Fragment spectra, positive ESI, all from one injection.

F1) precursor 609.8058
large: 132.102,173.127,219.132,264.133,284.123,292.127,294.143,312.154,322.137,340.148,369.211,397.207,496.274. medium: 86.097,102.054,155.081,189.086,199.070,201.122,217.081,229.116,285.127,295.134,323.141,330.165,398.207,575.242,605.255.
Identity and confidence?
By mass alone: 102.054 C4H8NO2+, 86.097 C5H12N+. Retention 220 s.

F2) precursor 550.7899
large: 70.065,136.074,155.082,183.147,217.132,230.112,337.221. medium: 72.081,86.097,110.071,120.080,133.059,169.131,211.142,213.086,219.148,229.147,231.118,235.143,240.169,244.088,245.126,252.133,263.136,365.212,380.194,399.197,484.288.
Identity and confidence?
By mass alone: 86.097 C5H12N+, 72.081 C4H10N+, 70.065 C4H8N+. Retention 231 s.

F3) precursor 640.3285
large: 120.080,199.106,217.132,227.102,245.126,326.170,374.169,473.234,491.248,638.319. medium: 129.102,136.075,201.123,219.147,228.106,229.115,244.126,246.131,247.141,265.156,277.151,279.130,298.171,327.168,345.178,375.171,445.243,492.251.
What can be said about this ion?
By mass alone: 120.080 C8H10N+. Retention 231 s.

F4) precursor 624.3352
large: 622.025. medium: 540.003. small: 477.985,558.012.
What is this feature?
Tentative composition C32H50NO11+. The call may need more than this one scan. Much of the strong signal is not assigned to this ion. Retention 234 s.

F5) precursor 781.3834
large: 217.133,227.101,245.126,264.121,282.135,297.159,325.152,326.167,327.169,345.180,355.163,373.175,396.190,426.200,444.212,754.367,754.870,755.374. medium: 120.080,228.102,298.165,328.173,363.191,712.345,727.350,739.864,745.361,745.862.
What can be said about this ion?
Neutral losses: 2 H2O to 745.361, 3 H2O to 727.350. By mass alone: 120.080 C8H10N+. Retention 236 s.

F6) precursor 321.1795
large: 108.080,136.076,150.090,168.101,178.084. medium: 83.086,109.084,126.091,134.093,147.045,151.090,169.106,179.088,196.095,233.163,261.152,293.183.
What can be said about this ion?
Ion C17H25N2O4+, likely [M+H]+ of C17H24N2O4; structure open. Retention 237 s.
Assigned peaks: 83.086 = C6H11+ | 108.080 = C7H10N+ | 126.091 = C7H12NO+ | 136.076 = C8H10NO+ | 147.045 = C9H7O2+ | 150.090 = C9H12NO+ | 168.101 = C9H14NO2+ | 178.084 = C10H12NO2+ | 196.095 = C10H14NO3+ | 233.163 = C14H21N2O+ (C3H4O3 lost) | 293.183 = C16H25N2O3+ (CO lost)

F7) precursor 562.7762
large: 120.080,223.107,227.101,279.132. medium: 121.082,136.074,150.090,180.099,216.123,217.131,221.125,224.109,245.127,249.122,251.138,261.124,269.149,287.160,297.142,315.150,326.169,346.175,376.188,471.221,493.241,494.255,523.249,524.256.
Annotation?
By mass alone: 120.080 C8H10N+. Retention 241 s.

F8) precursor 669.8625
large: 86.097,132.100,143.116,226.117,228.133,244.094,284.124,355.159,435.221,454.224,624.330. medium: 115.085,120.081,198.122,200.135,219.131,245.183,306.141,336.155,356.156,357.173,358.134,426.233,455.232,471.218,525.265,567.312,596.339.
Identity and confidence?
By mass alone: 120.081 C8H10N+, 115.085 C5H11N2O+, 86.097 C5H12N+. Retention 241 s.

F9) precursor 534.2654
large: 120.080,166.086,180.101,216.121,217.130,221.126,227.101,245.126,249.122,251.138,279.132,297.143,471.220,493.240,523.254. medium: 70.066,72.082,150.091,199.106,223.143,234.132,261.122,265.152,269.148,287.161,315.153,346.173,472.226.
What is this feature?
By mass alone: 120.080 C8H10N+, 72.082 C4H10N+, 70.066 C4H8N+. Retention 244 s.

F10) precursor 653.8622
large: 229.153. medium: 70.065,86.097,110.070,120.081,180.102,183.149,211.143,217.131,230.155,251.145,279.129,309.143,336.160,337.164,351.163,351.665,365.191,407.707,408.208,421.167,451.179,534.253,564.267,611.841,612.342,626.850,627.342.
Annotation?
Neutral losses: HCN to 626.850. By mass alone: 120.081 C8H10N+, 86.097 C5H12N+, 70.065 C4H8N+. Retention 249 s.

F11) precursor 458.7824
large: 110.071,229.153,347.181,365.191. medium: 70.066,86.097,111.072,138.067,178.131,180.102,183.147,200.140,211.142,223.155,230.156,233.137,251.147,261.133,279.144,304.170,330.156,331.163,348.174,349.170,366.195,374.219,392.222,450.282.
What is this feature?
By mass alone: 86.097 C5H12N+, 70.066 C4H8N+. Retention 250 s.

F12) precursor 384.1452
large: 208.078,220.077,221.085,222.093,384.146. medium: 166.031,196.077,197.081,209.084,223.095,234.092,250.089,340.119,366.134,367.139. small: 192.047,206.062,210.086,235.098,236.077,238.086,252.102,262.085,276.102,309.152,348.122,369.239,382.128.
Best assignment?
Formula candidates: C18H26NO6S+ (97% of fragment height). If right, neutral C18H25NO6S, [M+H]+. Assuming C18H26NO6S+: peaks explained: 366.134 C18H24NO5S+, 348.122 C18H22NO4S+, 340.119 C16H22NO5S+, 309.152 C17H25O3S+, 276.102 C18H14NO2+, 262.085 C17H12NO2+, 252.102 C16H14NO2+, 250.089 C13H16NO2S+, 238.086 C15H12NO2+, 235.098 C10H19O4S+, 222.093 C12H16NOS+, 221.085 C9H17O4S+, 220.077 C12H14NOS+, 208.078 C11H14NOS+, 206.062 C11H12NOS+, 196.077 C10H14NOS+, 192.047 C10H10NOS+, 166.031 C8H8NOS+. Neutral losses: H2O to 366.134, C6H10O5 to 222.093. Retention 253 s.

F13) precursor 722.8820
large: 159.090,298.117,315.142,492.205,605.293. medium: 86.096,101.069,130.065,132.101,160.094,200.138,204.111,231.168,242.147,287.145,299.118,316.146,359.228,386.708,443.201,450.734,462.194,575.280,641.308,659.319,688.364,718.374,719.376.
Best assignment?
By mass alone: 130.065 C9H8N+, 101.069 C4H9N2O+, 86.096 C5H12N+. Retention 254 s.

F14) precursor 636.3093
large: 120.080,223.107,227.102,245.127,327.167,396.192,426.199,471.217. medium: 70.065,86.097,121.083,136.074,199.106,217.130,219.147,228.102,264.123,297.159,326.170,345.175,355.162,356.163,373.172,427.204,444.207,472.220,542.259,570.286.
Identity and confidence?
By mass alone: 86.097 C5H12N+, 70.065 C4H8N+. Retention 259 s.

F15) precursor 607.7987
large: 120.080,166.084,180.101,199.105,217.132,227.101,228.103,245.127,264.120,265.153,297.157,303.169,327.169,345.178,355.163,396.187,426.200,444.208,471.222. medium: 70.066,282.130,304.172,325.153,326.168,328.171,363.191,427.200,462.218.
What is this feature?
By mass alone: 70.066 C4H8N+. Retention 261 s.

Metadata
Source: Mus musculus
MS platform: impact
Preparation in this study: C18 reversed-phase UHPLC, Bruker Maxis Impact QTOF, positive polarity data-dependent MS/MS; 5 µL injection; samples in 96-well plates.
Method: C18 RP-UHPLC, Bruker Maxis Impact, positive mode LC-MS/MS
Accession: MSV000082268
